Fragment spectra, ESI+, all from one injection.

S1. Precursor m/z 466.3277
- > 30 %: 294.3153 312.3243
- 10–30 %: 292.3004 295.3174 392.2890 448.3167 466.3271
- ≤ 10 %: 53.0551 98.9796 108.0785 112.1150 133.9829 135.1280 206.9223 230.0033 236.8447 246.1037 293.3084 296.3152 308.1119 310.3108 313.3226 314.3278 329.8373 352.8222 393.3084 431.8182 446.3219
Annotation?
A weak lead: LPE O-18:1, C23H48NO6P, [M+H]+. Estimated probability 0.66. tR 9.5 min.
Assigned peaks: 292.3004 C20H38N+ (C3H11O6P lost); 294.3153 C20H40N+ (C3H9O6P lost); 310.3108 C20H40NO+ (C3H9O5P lost); 312.3243 C20H42NO+ (C3H7O5P lost); 392.2890 C20H43NO4P+ (C3H6O2 lost); 448.3167 C23H47NO5P+ (H2O lost); 466.3271 C23H49NO6P+ (precursor)

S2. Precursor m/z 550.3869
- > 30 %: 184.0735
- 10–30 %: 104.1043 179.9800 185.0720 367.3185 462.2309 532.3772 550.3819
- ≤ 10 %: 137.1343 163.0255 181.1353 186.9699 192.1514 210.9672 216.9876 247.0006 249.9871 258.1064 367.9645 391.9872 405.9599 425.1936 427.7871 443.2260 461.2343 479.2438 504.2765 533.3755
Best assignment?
C28H57NO7P+; most likely C28H56NO7P as [M+H]+. No structure assigned. Class: Glycerophospholipids. Estimated probability 0.81. tR 9.6 min.
Assigned peaks: 184.0735 C5H15NO4P+; 367.3185 C23H43O3+ (C5H14NO4P lost); 532.3772 C28H55NO6P+ (H2O lost); 550.3819 C28H57NO7P+ (precursor)

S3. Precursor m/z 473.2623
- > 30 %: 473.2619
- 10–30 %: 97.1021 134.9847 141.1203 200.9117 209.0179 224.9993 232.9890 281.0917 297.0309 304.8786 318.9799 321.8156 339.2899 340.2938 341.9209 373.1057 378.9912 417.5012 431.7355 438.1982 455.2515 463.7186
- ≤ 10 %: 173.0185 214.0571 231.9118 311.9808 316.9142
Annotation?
The ion is C22H43NaO7P+. A better scan would help confirm this. tR 9.7 min.

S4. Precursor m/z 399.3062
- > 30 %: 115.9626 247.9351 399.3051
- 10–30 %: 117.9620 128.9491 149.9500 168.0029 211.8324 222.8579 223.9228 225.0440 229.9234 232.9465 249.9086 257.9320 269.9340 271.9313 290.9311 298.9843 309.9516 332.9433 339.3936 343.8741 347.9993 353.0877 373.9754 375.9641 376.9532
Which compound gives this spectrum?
Ion formula probably C21H44NaO5+. This ion alone may not settle the call. Some main peaks are unassigned, so the spectrum may be mixed. tR 10.0 min.

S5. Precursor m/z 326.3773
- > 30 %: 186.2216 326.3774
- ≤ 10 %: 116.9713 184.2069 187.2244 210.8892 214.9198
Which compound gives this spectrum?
Tentatively Didecyl-dimethylammonium, CCCCCCCCCC[N+](C)(C)CCCCCCCCCC or a related isomer (C22H48N, [M]+). Class: Organonitrogen compounds. Estimated probability 0.58. tR 10.1 min.
Assigned peaks: 184.2069 C12H26N+ (C10H22 lost); 186.2216 C12H28N+ (C10H20 lost); 326.3774 C22H48N+ (precursor)
Ranked candidates for C22H48N [M]+: Didecyl-dimethylammonium, CCCCCCCCCC[N+](C)(C)CCCCCCCCCC: 0.58; not listed: 0.42

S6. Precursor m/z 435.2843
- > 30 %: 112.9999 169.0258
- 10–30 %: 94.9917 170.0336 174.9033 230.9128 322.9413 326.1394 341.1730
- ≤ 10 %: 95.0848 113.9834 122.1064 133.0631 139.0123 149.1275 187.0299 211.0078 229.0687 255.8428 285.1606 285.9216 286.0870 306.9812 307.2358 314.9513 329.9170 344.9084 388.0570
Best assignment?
C22H44O6P+; most likely C22H43O6P as [M+H]+. No structure assigned. A better scan would help confirm this. Estimated probability 0.88. tR 10.3 min.
Assigned peaks: 95.0848 C7H11+; 112.9999 CH6O4P+; 133.0631 C9H9O+; 169.0258 C4H10O5P+
Ranked candidates for C22H43O6P [M+H]+: CCCCCCCCC=CCCCCCCC=COCC(O)COP(=O)(O)OC (in silico): 0.12; not listed: 0.88

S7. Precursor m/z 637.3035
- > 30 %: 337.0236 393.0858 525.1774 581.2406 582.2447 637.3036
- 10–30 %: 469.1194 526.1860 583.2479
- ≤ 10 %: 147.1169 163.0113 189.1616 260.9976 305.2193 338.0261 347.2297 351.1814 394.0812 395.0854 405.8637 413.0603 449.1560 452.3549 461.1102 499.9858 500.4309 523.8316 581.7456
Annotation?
Ion formula probably C33H51O8P2+. Estimated probability 0.58. tR 11.7 min.
Assigned peaks: 147.1169 C11H15+; 393.0858 C15H23O8P2+; 469.1194 C21H27O8P2+ (C12H24 lost); 525.1774 C25H35O8P2+ (C8H16 lost); 581.2406 C29H43O8P2+ (C4H8 lost); 637.3036 C33H51O8P2+ (precursor)
Ranked candidates for C33H50O8P2 [M+H]+: CC(C)(C)c1ccc(OP2(=O)OCC3(CO2)COP(=O)(Oc2ccc(C(C)(C)C)cc2C(C)(C)C)OC3)c(C(C)(C)C)c1: 0.47; not listed: 0.53

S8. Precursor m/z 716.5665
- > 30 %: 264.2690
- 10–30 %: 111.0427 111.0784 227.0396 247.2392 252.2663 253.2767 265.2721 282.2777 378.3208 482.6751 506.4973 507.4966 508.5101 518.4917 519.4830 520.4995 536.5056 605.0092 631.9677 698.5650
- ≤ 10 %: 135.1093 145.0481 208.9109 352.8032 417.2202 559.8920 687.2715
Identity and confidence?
C40H78NO9+; most likely C40H77NO9 as [M+H]+. No structure assigned. Class: Sphingolipids. Estimated probability 0.98. tR 12.7 min.
Assigned peaks: 111.0427 C6H7O2+; 145.0481 C6H9O4+; 227.0396 C6H11O9+; 247.2392 C18H31+; 252.2663 C17H34N+; 264.2690 C18H34N+; 282.2777 C18H36NO+; 378.3208 C20H44NO5+; 508.5101 C33H66NO2+; 518.4917 C34H64NO2+ (C6H14O7 lost); 536.5056 C34H66NO3+ (C6H12O6 lost)

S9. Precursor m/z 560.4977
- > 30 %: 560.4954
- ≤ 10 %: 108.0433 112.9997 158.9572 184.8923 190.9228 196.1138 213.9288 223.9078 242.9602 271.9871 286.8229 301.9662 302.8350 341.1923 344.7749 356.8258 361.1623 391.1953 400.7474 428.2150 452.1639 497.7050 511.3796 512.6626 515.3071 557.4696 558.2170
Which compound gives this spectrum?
The ion is C34H67NNaO3+. This ion alone may not settle the call. tR 13.7 min.

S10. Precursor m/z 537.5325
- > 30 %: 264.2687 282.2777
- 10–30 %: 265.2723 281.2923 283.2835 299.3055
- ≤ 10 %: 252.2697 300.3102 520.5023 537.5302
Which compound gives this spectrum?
Ion formula probably C34H69N2O2+. Estimated probability 0.63. tR 14.0 min.
Assigned peaks: 252.2697 C17H34N+; 264.2687 C18H34N+; 281.2923 C18H37N2+; 282.2777 C18H36NO+; 299.3055 C18H39N2O+; 537.5302 C34H69N2O2+ (precursor)
Ranked candidates for C34H68N2O2 [M+H]+: N-[2-(hexadecanoylamino)ethyl]hexadecanamide, CCCCCCCCCCCCCCCC(=O)NCCNC(=O)CCCCCCCCCCCCCCC: 0.33; N-(2-aminoethyl)-N-hexadecanoylhexadecanamide, CCCCCCCCCCCCCCCC(=O)N(CCN)C(=O)CCCCCCCCCCCCCCC: 0.04; not listed: 0.63

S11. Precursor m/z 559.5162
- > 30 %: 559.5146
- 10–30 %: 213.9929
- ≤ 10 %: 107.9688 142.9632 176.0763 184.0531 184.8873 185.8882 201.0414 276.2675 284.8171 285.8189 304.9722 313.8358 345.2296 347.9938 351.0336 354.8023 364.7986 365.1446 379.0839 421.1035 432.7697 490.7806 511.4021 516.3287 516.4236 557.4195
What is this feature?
The ion is C34H68N2NaO2+. This ion alone may not settle the call. tR 14.0 min.

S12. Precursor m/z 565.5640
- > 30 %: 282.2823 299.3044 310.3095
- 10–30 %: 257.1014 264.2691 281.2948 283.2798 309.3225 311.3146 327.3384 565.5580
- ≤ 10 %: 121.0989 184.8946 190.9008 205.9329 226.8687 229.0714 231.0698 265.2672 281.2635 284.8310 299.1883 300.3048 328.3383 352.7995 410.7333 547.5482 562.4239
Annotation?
The ion is C36H73N2O2+. A better scan would help confirm this. Estimated probability 0.98. tR 14.4 min.
Assigned peaks: 264.2691 C18H34N+; 281.2948 C18H37N2+; 299.3044 C18H39N2O+; 310.3095 C20H40NO+; 327.3384 C20H43N2O+

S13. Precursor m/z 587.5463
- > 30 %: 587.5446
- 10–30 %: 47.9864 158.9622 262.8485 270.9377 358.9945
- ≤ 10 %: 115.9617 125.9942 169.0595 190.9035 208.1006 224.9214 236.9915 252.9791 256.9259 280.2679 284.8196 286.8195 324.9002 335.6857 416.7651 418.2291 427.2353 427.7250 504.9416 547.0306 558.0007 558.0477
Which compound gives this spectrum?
Ion formula probably C36H72N2NaO2+. This ion alone may not settle the call. tR 14.4 min.

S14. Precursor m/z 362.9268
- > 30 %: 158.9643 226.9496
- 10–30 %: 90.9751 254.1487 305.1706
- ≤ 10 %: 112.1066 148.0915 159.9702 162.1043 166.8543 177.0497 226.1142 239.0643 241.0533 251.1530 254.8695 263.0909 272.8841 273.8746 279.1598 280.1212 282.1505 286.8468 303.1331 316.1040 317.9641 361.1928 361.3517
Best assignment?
Ion formula probably C11H6Cl3N4O2S+. Estimated probability 0.52. tR 16.3 min.

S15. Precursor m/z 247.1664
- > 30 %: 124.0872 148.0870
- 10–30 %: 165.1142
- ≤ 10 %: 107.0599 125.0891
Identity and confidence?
Ion formula probably C12H19N6+. Estimated probability 0.74. tR 16.3 min.
Assigned peaks: 107.0599 C6H7N2+ (C6H12N4 lost); 124.0872 C6H10N3+ (C6H9N3 lost); 148.0870 C8H10N3+ (C4H9N3 lost); 165.1142 C8H13N4+ (C4H6N2 lost)

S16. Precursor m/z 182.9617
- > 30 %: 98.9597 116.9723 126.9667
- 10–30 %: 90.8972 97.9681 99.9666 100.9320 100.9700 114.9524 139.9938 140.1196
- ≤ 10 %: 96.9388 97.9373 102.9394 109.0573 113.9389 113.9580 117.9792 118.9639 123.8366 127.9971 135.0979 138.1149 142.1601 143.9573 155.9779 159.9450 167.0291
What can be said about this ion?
Likely inorganic or metal-containing ion. A better scan would help confirm this. Estimated probability 0.78. tR 16.3 min.

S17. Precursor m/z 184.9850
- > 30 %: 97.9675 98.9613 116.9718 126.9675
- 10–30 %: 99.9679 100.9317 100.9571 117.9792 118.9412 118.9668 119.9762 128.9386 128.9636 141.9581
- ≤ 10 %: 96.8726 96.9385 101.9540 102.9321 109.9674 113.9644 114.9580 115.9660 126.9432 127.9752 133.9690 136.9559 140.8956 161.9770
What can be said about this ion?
Likely inorganic or metal-containing ion. A better scan would help confirm this. Estimated probability 0.78. tR 16.4 min.

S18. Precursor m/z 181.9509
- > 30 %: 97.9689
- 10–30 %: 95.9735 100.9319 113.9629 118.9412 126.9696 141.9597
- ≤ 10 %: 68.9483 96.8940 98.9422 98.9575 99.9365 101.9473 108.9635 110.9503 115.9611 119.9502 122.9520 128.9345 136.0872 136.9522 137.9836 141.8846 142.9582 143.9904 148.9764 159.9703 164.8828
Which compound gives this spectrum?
Likely inorganic or metal-containing ion. Estimated probability 0.80. tR 16.6 min.

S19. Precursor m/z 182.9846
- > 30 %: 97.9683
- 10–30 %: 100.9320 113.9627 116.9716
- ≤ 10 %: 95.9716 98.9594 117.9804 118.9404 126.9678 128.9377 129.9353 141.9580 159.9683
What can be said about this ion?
Likely inorganic or metal-containing ion. Estimated probability 0.80. tR 17.0 min.

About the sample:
Species: Homo sapiens
Instrument: maXis
Method: aqueous extract, maXis
Material: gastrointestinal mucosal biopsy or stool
Title: Human dataset
